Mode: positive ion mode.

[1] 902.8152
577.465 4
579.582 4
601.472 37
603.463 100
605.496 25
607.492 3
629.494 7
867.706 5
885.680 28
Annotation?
Ion formula C57H108NO6+; adduct and structure open. This scan alone may not settle the call. Much of the strong signal is not assigned to this ion. RT 1700 s.

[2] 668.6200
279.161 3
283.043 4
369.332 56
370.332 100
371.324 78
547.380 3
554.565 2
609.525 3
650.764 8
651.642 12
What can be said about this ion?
Tentative composition C41H82NO5+. This scan alone may not settle the call. Much of the strong signal is not assigned to this ion. RT 1708 s.

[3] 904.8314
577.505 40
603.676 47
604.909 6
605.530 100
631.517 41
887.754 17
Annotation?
Tentative composition C57H110NO6+. Much of the strong signal is not assigned to this ion. RT 1709 s.

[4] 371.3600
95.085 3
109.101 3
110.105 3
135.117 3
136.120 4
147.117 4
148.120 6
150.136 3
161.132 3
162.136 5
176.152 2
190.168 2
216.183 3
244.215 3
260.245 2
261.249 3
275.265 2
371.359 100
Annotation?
Small ions: 161.132 C12H17+, 147.117 C11H15+, 135.117 C10H15+, 109.101 C8H13+, 95.085 C7H11+. Formula: undetermined. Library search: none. RT 1709 s.

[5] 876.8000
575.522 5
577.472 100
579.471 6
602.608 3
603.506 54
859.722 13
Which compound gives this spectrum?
Tentative composition C55H106NO6+. Confidence 0.62. RT 1709 s.
Peak formulas, by exact mass: 577.472 C35H63NO5+•

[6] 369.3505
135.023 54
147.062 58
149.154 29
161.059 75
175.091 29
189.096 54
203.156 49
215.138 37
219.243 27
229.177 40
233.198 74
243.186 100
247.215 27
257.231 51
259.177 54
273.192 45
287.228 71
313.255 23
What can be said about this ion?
Ion formula C27H45+; adduct and structure open. This scan alone may not settle the call. Much of the strong signal is not assigned to this ion. RT 1713 s.

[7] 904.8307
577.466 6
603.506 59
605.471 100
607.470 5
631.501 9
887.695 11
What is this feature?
Tentative composition C57H110NO6+. This scan alone may not settle the call. Much of the strong signal is not assigned to this ion. RT 1717 s.

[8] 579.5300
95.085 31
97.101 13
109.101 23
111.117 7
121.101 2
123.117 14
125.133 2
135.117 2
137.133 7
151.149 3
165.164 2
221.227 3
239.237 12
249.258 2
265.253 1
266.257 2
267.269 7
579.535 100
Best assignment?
Small ions: 165.164 C12H21+, 151.149 C11H19+, 137.133 C10H17+, 135.117 C10H15+, 125.133 C9H17+, 123.117 C9H15+, 121.101 C9H13+, 111.117 C8H15+, 109.101 C8H13+, 97.101 C7H13+, 95.085 C7H11+. Formula: undetermined. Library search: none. RT 1718 s.

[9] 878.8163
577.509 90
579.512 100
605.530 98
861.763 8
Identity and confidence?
Tentative composition C55H108NO6+. Much of the strong signal is not assigned to this ion. RT 1720 s.

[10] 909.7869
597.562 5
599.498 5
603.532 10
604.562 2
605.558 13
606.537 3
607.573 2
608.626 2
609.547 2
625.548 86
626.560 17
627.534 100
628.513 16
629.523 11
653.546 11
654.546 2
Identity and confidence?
C57H106NaO6+; most likely C57H106O6 as [M+Na]+. No structure assigned. Class: Glycerolipids. This scan alone may not settle the call. Confidence 0.89. RT 1721 s.
Peak formulas, by exact mass: 653.546 C41H74NaO4+; 603.532 C37H72NaO4+; 597.562 C41H73O2+

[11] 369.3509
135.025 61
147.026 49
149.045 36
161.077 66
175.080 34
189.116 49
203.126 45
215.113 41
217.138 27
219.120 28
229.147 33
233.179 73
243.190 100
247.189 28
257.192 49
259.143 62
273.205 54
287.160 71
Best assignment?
Ion formula C27H45+; adduct and structure open. This scan alone may not settle the call. Much of the strong signal is not assigned to this ion. RT 1722 s.

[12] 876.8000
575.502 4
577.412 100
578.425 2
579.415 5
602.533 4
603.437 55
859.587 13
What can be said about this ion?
Tentative composition C55H106NO6+. Much of the strong signal is not assigned to this ion. RT 1723 s.

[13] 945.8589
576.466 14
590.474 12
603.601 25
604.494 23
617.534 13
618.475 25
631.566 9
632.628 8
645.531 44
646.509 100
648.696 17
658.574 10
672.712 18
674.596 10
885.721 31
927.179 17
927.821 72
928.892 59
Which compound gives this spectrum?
Tentative composition C59H113N2O6+. This ion alone may not settle the call. RT 1723 s.

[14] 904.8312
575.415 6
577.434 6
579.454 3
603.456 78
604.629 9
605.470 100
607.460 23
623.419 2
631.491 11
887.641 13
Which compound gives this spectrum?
Tentative composition C57H110NO6+. This scan alone may not settle the call. Much of the strong signal is not assigned to this ion. RT 1727 s.

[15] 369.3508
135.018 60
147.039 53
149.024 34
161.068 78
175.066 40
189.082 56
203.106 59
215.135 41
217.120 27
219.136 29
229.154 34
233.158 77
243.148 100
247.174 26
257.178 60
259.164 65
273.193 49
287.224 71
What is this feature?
Ion formula C27H45+; adduct and structure open. This scan alone may not settle the call. Much of the strong signal is not assigned to this ion. RT 1731 s.

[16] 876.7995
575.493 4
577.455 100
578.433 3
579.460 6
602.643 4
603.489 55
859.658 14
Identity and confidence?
Ion formula C55H106NO6+; adduct and structure open. This scan alone may not settle the call. Much of the strong signal is not assigned to this ion. RT 1731 s.

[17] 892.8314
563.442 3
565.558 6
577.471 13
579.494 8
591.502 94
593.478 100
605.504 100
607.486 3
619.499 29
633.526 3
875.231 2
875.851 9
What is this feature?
Tentative composition C56H110NO6+. This scan alone may not settle the call. Much of the strong signal is not assigned to this ion. RT 1732 s.

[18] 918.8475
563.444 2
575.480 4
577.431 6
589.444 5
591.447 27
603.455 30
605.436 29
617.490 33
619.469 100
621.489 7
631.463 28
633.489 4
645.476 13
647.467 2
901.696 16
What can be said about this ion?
Tentative composition C58H112NO6+. Much of the strong signal is not assigned to this ion. RT 1732 s.

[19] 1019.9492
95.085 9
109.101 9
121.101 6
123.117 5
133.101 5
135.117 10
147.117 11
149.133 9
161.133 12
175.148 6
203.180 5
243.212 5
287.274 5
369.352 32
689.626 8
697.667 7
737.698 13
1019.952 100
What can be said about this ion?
C72H123O2+; most likely C72H122O2 as [M+H]+. No structure assigned. This scan alone may not settle the call. Confidence 0.71. RT 1739 s.
Peak formulas, by exact mass: 1019.952 precursor; 737.698 C54H89+; 697.667 C51H85+; 689.626 C48H81O2+; 369.352 C27H45+; 287.274 C21H35+; 243.212 C18H27+; 203.180 C15H23+; 175.148 C13H19+; 161.133 C12H17+; 149.133 C11H17+; 147.117 C11H15+; 135.117 C10H15+; 133.101 C10H13+; 123.117 C9H15+; 121.101 C9H13+; 109.101 C8H13+; 95.085 C7H11+
Structure candidates for C72H122O2 [M+H]+, most likely first: CC(C)CCCC(C)C1CCC2C3CC=C4CC(CCCCCCCCC=CCCCCCCCC(=O)OC5CCC6(C)C(=CCC7C6CCC6(C)C(C(C)CCCC(C)C)CCC76)C5)CCC4(C)C3CCC12C: 0.25; none of these: 0.75

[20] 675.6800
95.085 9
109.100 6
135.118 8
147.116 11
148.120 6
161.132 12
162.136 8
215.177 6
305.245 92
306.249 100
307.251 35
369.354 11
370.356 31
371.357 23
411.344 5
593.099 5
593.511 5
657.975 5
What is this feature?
Small ions: 161.132 C12H17+, 95.085 C7H11+. Formula: undetermined. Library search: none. RT 1744 s.

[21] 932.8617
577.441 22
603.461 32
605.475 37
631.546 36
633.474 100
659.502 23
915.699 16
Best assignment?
Ion formula C59H114NO6+; adduct and structure open. This scan alone may not settle the call. Much of the strong signal is not assigned to this ion. RT 1747 s.

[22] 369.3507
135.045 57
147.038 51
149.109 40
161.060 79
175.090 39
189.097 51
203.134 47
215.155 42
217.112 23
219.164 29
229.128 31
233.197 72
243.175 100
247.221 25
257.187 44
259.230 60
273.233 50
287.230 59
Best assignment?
Tentative composition C27H45+. This scan alone may not settle the call. Much of the strong signal is not assigned to this ion. RT 1751 s.

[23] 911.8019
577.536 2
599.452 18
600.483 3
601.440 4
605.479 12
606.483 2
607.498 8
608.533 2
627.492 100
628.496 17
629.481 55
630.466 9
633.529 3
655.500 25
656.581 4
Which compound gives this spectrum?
Ion formula C57H108NaO6+; adduct and structure open. This scan alone may not settle the call. RT 1753 s.

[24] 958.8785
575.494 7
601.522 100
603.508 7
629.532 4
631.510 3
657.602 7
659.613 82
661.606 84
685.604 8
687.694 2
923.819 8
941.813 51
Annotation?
Tentative composition C61H116NO6+. This scan alone may not settle the call. RT 1755 s.

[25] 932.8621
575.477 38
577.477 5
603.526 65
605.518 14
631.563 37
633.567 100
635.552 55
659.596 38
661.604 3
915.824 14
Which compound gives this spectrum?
Ion formula C59H114NO6+; adduct and structure open. RT 1757 s.

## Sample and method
Species: Homo sapiens
Instrument: LTQ Velos ETD
Clinical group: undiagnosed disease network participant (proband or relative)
Material: blood plasma
Method: LC-MS/MS lipidomics positive mode
Title: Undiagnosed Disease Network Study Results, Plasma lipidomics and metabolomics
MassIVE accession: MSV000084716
